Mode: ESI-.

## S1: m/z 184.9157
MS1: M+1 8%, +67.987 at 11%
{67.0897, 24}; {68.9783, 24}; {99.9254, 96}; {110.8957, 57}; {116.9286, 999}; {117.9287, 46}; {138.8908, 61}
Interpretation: Likely inorganic or metal-containing ion. Estimated probability 0.80. It comes off at 12.6 min. Energy setting: 40.

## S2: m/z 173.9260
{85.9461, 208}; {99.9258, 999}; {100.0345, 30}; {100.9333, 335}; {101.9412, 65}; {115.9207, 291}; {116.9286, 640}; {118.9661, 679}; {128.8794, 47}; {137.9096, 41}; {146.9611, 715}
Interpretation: Likely inorganic or metal-containing ion. Estimated probability 0.80. It comes off at 12.6 min. Energy setting: 40.

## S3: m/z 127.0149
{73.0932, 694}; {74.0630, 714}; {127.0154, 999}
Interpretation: Tentative composition C4H3N2O3-. A better scan would help confirm this. It comes off at 12.6 min. Energy setting: 40.

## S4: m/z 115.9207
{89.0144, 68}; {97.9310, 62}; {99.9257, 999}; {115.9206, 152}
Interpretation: Likely inorganic or metal-containing ion. A better scan would help confirm this. Estimated probability 0.78. It comes off at 12.6 min. Energy setting: 40.

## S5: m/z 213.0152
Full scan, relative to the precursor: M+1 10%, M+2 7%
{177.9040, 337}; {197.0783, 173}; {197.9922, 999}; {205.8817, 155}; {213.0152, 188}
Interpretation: Tentative composition C7H5N2O6-. Estimated probability 0.58. It comes off at 12.5 min. Energy setting: 40.
Chance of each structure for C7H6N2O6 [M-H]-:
0.09 COc1cc([N+](=O)[O-])c(O)cc1[N+](=O)[O-] (in silico)
0.04 2-Methoxy-4,6-dinitrophenol, COc1cc([N+](=O)[O-])cc([N+](=O)[O-])c1O
0.87 other

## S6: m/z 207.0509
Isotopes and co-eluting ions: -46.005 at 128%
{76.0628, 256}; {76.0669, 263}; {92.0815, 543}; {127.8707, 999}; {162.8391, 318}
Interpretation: Tentative composition C7H11O7-. Much of the strong signal is not assigned to this ion. It comes off at 12.5 min. Energy setting: 40.

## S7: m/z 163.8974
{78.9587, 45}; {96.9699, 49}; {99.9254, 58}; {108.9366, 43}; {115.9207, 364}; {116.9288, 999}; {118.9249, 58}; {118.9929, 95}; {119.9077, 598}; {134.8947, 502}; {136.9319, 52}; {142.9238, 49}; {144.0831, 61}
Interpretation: Likely inorganic or metal-containing ion. Estimated probability 0.80. It comes off at 12.6 min. Energy setting: 40.

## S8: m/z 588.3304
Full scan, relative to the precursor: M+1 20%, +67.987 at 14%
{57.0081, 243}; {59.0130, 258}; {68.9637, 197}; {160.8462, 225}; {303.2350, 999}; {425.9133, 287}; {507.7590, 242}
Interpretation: Ion formula C29H51NO9P-; adduct and structure open. A better scan would help confirm this. It comes off at 12.6 min. Energy setting: 40.

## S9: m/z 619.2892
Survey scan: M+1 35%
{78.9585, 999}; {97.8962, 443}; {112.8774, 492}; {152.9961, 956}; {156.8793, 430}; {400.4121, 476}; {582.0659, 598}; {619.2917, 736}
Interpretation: Ion formula C29H48O12P-; adduct and structure open. A better scan would help confirm this. It comes off at 12.6 min. Energy setting: 40.

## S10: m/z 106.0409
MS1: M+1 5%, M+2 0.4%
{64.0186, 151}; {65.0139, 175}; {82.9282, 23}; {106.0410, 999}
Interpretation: C5H4N3-; most likely C5H5N3 as [M-H]-. No structure assigned. Estimated probability 0.89. It comes off at 12.6 min. Energy setting: 40.
Peak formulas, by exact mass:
106.0410: precursor
65.0139: C3HN2-
64.0186: C4H2N-

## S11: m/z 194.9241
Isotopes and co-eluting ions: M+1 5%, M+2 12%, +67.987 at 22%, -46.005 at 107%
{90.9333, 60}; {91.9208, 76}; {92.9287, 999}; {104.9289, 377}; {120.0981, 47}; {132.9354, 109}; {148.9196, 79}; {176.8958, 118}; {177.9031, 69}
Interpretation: Likely inorganic or metal-containing ion. Estimated probability 0.80. It comes off at 12.5 min. Energy setting: 40.

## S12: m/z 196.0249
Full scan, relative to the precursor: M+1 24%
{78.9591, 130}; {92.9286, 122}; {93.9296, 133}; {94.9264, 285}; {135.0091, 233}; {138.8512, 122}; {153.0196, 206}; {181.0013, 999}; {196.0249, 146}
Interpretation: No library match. Formula: undetermined. Neutral losses: HNCO to 153.0196. It comes off at 12.5 min. Energy setting: 40.

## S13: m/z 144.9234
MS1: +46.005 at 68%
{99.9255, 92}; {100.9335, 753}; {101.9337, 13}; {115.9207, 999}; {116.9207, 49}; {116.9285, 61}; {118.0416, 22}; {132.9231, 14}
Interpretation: Likely inorganic or metal-containing ion. Estimated probability 0.80. It comes off at 12.5 min. Energy setting: 40.

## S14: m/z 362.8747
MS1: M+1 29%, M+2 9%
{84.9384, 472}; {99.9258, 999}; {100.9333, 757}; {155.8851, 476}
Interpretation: Likely inorganic or metal-containing ion. Estimated probability 0.65. It comes off at 12.5 min. Energy setting: 40.

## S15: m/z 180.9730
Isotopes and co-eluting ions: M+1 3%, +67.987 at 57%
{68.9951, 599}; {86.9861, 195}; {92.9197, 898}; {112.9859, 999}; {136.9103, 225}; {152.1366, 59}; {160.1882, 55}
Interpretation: [M-H+HCOONa]- of C2HF3O2, probably Trifluoroacetic acid, O=C(O)C(F)(F)F. Another ion of the same compound would help confirm this. Estimated probability 0.75. It comes off at 12.6 min. Energy setting: 40.
Peak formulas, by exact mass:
112.9859: C2F3O2-
86.9861: CHFNaO2-
68.9951: CF3-

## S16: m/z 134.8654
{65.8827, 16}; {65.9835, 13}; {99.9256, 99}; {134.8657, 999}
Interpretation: Likely inorganic or metal-containing ion. Estimated probability 0.80. It comes off at 12.5 min. Energy setting: 40.

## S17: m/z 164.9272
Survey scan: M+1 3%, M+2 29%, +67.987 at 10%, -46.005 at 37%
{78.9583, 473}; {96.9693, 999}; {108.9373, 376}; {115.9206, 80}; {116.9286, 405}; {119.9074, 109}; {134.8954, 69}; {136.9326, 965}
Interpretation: Likely inorganic or metal-containing ion. Estimated probability 0.80. It comes off at 12.5 min. Energy setting: 40.

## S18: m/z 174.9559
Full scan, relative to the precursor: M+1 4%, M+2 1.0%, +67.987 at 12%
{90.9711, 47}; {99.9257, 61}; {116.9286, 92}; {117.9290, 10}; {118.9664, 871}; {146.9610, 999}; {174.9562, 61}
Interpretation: Reads as calcium adduct ion (CaC3H3O6-). Estimated probability 0.89. It comes off at 12.5 min. Energy setting: 40.

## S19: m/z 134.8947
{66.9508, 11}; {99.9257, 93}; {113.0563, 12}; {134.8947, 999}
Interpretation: Likely inorganic or metal-containing ion. Estimated probability 0.80. The spectrum may be mixed. It comes off at 12.6 min. Energy setting: 40.

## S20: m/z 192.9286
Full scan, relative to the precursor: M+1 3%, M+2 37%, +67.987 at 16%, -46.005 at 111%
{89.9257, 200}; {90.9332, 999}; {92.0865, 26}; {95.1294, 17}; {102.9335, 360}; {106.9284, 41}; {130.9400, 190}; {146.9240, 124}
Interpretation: Likely inorganic or metal-containing ion. Estimated probability 0.80. It comes off at 12.5 min. Energy setting: 40.

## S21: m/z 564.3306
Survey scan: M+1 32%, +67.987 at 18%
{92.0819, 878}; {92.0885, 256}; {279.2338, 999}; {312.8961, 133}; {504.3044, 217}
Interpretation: Tentatively the lipid LPC 18:2 (C26H50NO7P, [M+HCOO]-). Much of the strong signal is not assigned to this ion. It comes off at 12.6 min. Energy setting: 40.

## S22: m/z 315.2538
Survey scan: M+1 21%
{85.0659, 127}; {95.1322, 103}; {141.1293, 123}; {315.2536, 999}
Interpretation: C18H35O4-; most likely C18H36O4 as [M-H]-. No structure assigned. Estimated probability 0.82. It comes off at 12.5 min. Energy setting: 40.
Peak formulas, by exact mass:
315.2536: precursor
141.1293: C9H17O-
85.0659: C5H9O-
Chance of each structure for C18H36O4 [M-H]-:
0.30 9,10-Dihydroxystearic acid, CCCCCCCCC(O)C(O)CCCCCCCC(=O)O
0.03 9,14-dihydroxy-octadecanoic acid, CCCCC(O)CCCCC(O)CCCCCCCC(=O)O
0.67 other

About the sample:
Organism or sample type: Canis lupus familiaris
MS platform: Thermo Q Exactive Orbitrap
Material: serum
Sample: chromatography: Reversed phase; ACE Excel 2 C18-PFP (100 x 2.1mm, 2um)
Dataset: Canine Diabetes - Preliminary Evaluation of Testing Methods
